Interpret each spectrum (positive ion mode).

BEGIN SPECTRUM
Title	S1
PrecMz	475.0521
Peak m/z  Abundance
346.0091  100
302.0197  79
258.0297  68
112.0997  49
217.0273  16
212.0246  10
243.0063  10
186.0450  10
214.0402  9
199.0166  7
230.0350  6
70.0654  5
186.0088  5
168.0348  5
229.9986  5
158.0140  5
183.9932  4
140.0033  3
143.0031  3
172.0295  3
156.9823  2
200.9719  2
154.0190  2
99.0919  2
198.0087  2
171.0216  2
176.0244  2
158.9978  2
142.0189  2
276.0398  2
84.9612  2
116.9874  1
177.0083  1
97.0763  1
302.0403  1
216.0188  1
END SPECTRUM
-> Probably not a sample metabolite as such: iron adduct ion, FeC15H21N3O11+. Retention 1.7 min. CE 35.

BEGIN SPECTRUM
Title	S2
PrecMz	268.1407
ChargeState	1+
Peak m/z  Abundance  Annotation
137.0457  100  C5H5N4O+
86.0965  13  C5H12N+
132.1019  7  C6H14NO2+
110.0349  1
119.0352  1
END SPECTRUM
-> Likely formula C11H17N5O3 ([M+H]+, ion C11H18N5O3+). Class: Carboxylic acids and derivatives. This scan alone may not settle the call. Retention 1.9 min. CE 35.

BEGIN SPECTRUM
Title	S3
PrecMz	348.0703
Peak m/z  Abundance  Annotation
136.0616  100  C5H6N5+
97.0284  6  C5H5O2+
348.0700  3  precursor
END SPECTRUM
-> [M+H]+ of C10H14N5O7P; probably adenosine 5'-monophosphate, Nc1ncnc2c1ncn2C1OC(COP(=O)(O)O)C(O)C1O or a near isomer. This scan alone may not settle the call. Retention 1.8 min. CE 35.
Ranked candidates: adenosine 5'-monophosphate, Nc1ncnc2c1ncn2C1OC(COP(=O)(O)O)C(O)C1O as [M+H]+: 32% | 2'-Adenylic acid, Nc1ncnc2c1ncn2C1OC(CO)C(O)C1OP(=O)(O)O as [M+H]+: 9% | 3'-AMP, Nc1ncnc2c1ncn2C1OC(CO)C(OP(=O)(O)O)C1O as [M+H]+: 4% | Nc1ncnc2c1ncn2C1OC(CO)C(O[P+](O)(O)O)C1O as [M]+: 3% | Alpha-adenosine monophosphate, Nc1ncnc2ncn(C3OC(COP(=O)(O)O)C(O)C3O)c12 as [M+H]+: 3% | something else: 49%

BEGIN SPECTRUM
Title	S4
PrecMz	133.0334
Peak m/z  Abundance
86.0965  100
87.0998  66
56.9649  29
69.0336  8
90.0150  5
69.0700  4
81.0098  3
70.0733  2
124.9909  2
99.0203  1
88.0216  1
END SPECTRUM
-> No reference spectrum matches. No formula scored well. Fragments with one fitting formula: 69.0336 C4H5O+. The spectrum may be mixed. Retention 2.0 min. CE 35.

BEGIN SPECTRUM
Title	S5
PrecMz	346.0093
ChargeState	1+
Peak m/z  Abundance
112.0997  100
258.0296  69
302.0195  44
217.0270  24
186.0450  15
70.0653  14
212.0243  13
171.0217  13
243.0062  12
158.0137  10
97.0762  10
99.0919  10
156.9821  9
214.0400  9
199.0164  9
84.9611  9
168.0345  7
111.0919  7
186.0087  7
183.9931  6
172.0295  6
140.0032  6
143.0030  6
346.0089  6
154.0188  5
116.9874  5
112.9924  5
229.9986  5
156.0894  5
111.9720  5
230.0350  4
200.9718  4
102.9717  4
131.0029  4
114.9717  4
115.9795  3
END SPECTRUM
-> Probably not a sample metabolite as such: iron adduct ion, FeC10H14N2O8+. This scan alone may not settle the call. Retention 1.7 min. CE 35.

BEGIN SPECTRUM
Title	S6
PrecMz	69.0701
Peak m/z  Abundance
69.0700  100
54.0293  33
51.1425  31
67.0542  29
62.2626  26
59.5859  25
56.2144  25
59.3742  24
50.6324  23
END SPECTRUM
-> Ion formula C5H9+; adduct and structure open. May be an in-source fragment. Retention 1.8 min. CE 35.

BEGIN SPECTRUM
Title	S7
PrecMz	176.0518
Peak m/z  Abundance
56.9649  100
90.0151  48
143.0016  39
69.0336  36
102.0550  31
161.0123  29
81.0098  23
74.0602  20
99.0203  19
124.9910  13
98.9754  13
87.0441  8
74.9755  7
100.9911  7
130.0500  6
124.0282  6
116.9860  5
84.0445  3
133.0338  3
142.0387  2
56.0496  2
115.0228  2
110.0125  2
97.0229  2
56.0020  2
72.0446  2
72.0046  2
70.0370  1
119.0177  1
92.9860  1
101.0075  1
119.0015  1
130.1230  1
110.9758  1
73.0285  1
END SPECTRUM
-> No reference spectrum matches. No formula scored well. Fragments with one fitting formula: 74.0602 C3H8NO+. Retention 2.0 min. CE 35.

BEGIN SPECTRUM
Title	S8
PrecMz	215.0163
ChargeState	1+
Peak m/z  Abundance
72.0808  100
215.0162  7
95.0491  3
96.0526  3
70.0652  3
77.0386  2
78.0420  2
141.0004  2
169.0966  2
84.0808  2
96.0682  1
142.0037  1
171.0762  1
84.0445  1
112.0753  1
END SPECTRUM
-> Tentative composition C6H8NaO7+. This spectrum alone may not be enough to confirm it. Some main peaks are unassigned, so the spectrum may be mixed. Retention 1.8 min. CE 35.

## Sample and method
MS platform: Thermo Orbitrap ID-X tribrid
Sample: run type: pooled QC; material: Blood (plasma); chromatography: Reversed phase; Thermo Accucore C18 (100 2.1mm, 2.6um)
Title: Metabolomics of COVID patients
